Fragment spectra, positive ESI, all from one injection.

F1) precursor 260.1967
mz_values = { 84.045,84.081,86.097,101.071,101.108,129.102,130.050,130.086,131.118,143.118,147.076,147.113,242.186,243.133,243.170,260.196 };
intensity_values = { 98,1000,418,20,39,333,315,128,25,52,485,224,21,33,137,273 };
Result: [M+H]+ of C12H25N3O3; probably H-Lys-Leu-OH, CC(C)CC(NC(=O)C(N)CCCCN)C(=O)O or a near isomer. Likely class: Carboxylic acids and derivatives. Elutes at 0.8 min.
Peak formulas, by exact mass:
- 260.196 C12H26N3O3+ precursor
- 243.170 C12H23N2O3+
- 147.113 C6H15N2O2+
- 147.076 C5H11N2O3+
- 143.118 C7H15N2O+
- 130.086 C6H12NO2+
- 130.050 C5H8NO3+
- 129.102 C6H13N2O+
- 86.097 C5H12N+
- 84.081 C5H10N+
- 84.045 C4H6NO+
Structure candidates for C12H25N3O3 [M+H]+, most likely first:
- Lysyl-Isoleucine, CCC(C)C(NC(=O)C(N)CCCCN)C(=O)O: 0.09
- isoleucyl-lysine, CCC(C)C(N)C(=O)NC(CCCCN)C(=O)O: 0.05
- H-Lys-Leu-OH, CC(C)CC(NC(=O)C(N)CCCCN)C(=O)O: 0.05
- 6-amino-2-(2-aminohexanoylamino)hexanoic acid, CCCCC(N)C(=O)NC(CCCCN)C(=O)O: 0.03
- other: 0.78

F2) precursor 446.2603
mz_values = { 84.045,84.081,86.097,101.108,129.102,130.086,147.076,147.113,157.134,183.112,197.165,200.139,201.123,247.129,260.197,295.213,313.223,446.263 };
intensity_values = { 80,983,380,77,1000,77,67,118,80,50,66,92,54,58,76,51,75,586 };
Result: Likely formula C19H35N5O7 ([M+H]+, ion C19H36N5O7+). Elutes at 0.8 min.
Peak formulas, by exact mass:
- 446.263 C19H36N5O7+ precursor
- 313.223 C15H29N4O3+
- 260.197 C12H26N3O3+
- 247.129 C10H19N2O5+
- 201.123 C9H17N2O3+
- 200.139 C9H18N3O2+
- 197.165 C11H21N2O+
- 157.134 C8H17N2O+
- 147.113 C6H15N2O2+
- 147.076 C5H11N2O3+
- 130.086 C6H12NO2+
- 129.102 C6H13N2O+
- 101.108 C5H13N2+
- 86.097 C5H12N+
- 84.081 C5H10N+
- 84.045 C4H6NO+

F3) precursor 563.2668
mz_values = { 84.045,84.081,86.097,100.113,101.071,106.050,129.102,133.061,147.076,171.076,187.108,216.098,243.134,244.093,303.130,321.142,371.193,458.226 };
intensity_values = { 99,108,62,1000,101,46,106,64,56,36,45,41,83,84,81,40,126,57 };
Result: Fragments with one fitting formula: 147.076 C5H11N2O3+, 129.102 C6H13N2O+, 101.071 C4H9N2O+, 100.113 C6H14N+, 86.097 C5H12N+, 84.081 C5H10N+, 84.045 C4H6NO+. Formula candidates: C22H39N6O11+ (score 0.47, explains 100%). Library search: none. Elutes at 0.8 min.

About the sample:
Source given for the study: environmental samples
Acquired on: Q Exactive
Method: positive mode
Material: seawater dissolved organic matter
Extract: PPL solid-phase extraction
Setting: sea foam
Study: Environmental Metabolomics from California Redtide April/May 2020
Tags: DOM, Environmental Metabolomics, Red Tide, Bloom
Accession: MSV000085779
